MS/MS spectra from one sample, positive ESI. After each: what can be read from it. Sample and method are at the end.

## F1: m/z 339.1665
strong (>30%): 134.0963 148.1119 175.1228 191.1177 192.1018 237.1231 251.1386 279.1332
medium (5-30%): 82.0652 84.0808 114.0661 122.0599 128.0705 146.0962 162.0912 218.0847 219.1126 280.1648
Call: Low-mass fragments fit 148.1119 C10H14N+, 146.0962 C10H12N+, 134.0963 C9H12N+, 128.0705 C6H10NO2+, 122.0599 C7H8NO+, 114.0661 C4H8N3O+, 84.0808 C5H10N+, 82.0652 C5H8N+. Commonly read as 84.0808 (lysine or pipecolate immonium), though other structures fit. Tentative formulas, best first: C15H23N4O5+ 0.10. It comes off at 132 s.

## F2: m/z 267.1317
strong (>30%): 267.1312 [C11H20N2NaO4+ (precursor)]
medium (5-30%): 85.0284 [C4H5O2+] 151.0477 [C5H8N2NaO2+] 152.0318 [C5H7NNaO3+] 169.0582 [C5H10N2NaO3+] 250.1046 [C11H17NNaO4+]
weak (<5%): 79.0541 [C6H7+] 93.0700 [C7H9+] 107.0491 [C7H7O+] 121.0646 [C8H9O+] 123.0526 [C4H8N2NaO+] 124.0367 [C4H7NNaO2+] 130.0496 [C5H8NO3+] 135.0440 [C8H7O2+] 151.0745 [C9H11O2+] 185.0960 203.1066 207.0997 [C10H16NaO3+]
Call: [M+Na]+ of C11H20N2O4; probably hexanoylglutamine, CCCCCC(=O)NC(CCC(N)=O)C(=O)O or a near isomer. Estimated probability 0.87. It comes off at 133 s.
Possible structures for C11H20N2O4 [M+Na]+ (probability): hexanoylglutamine, CCCCCC(=O)NC(CCC(N)=O)C(=O)O (35%); isocaproylglutamine, CC(C)CCC(=O)NC(CCC(N)=O)C(=O)O (7%); other (58%)

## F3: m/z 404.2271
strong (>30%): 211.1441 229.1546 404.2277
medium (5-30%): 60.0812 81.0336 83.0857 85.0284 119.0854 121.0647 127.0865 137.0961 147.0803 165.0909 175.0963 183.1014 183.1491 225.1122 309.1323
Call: Low-mass fragments fit 137.0961 C9H13O+, 127.0865 C6H11N2O+, 121.0647 C8H9O+, 119.0854 C9H11+, 85.0284 C4H5O2+, 83.0857 C6H11+, 81.0336 C5H5O+, 60.0812 C3H10N+. Commonly read as 85.0284 (the acylcarnitine marker), though other structures fit. It comes off at 134 s.

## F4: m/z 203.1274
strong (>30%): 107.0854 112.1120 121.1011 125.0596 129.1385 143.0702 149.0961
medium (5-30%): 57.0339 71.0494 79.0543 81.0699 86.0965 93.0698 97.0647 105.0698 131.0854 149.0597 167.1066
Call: Precursor loses 2 H2O to 167.1066, 3 H2O to 149.0961. Low-mass fragments fit 143.0702 C7H11O3+, 129.1385 C7H17N2+, 112.1120 C7H14N+, 97.0647 C6H9O+, 86.0965 C5H12N+, 81.0699 C6H9+, 71.0494 C4H7O+, 57.0339 C3H5O+. It comes off at 134 s.

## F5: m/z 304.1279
strong (>30%): 130.0649 [C9H8N+ indolylmethyl (quinolinium)]
medium (5-30%): 84.0444 [C4H6NO+] 129.0657 [C5H9N2O2+] 130.0503 [C5H8NO3+ (*C(CCC(N)=O)C(=O)O)] 147.0762 [C5H11N2O3+ (*NC(CCC(N)=O)C(=O)O)] 158.0599 [C10H8NO+ (*C(=O)Cc1c[nH]c2ccccc12)] 175.0860 [C10H11N2O+ (*NC(=O)Cc1c[nH]c2ccccc12)]
weak (<5%): 83.0604 131.0685 241.0967 [C14H13N2O2+]
Call: [M+H]+ of C15H17N3O4, probably indol-3-ylacetylglutamine, NC(=O)CCC(NC(=O)Cc1c[nH]c2ccccc12)C(=O)O. Estimated probability 0.72. It comes off at 134 s.
Possible structures for C15H17N3O4 [M+H]+ (probability): indol-3-ylacetylglutamine, NC(=O)CCC(NC(=O)Cc1c[nH]c2ccccc12)C(=O)O (72%); other (28%)

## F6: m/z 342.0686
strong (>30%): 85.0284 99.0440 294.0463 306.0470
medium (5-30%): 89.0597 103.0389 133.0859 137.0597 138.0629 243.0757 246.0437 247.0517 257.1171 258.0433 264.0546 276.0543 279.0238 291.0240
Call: Likely calcium adduct ion: CaC13H20NO5S+. Estimated probability 0.55. It comes off at 135 s.

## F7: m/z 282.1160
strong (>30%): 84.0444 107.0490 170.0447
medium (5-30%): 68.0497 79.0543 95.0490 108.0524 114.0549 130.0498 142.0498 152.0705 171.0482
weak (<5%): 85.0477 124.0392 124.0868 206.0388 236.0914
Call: C13H17N2O5+; most likely C13H16N2O5 as [M+H]+. No structure assigned. What was isolated is the M+1 isotope of that ion. Estimated probability 0.84. It comes off at 136 s.

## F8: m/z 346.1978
strong (>30%): 72.0810 [C4H10N+] 86.0965 [C5H12N+] 187.1077 [C8H15N2O3+] 201.1232 [C9H17N2O3+]
medium (5-30%): 85.0285 [C4H5O2+] 132.1017 [C6H14NO2+] 141.1020 [C7H13N2O+] 170.0809 [C8H12NO3+] 215.1028 [C9H15N2O4+] 229.1184 [C10H17N2O4+]
weak (<5%): 60.0810 74.0239 118.0863 128.0706 169.0975 [C8H13N2O2+] 188.1113
Call: [M+H]+ of C15H27N3O6; a weak lead is Asp-Val-Leu, CC(C)CC(NC(=O)C(NC(=O)C(N)CC(=O)O)C(C)C)C(=O)O or something close to it. Estimated probability 0.51. It comes off at 136 s.

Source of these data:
Organism: Homo sapiens
Instrument: Q Exactive
Preparation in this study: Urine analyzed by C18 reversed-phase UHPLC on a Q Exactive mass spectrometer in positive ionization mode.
Material: urine
Method: C18 RP-UHPLC positive mode, Q Exactive
Clinical group: type 1 diabetes
Project: SEED Grants - - Urine
Keywords: GNPS, Urine, SEED Grants, Metabolomics
Accession: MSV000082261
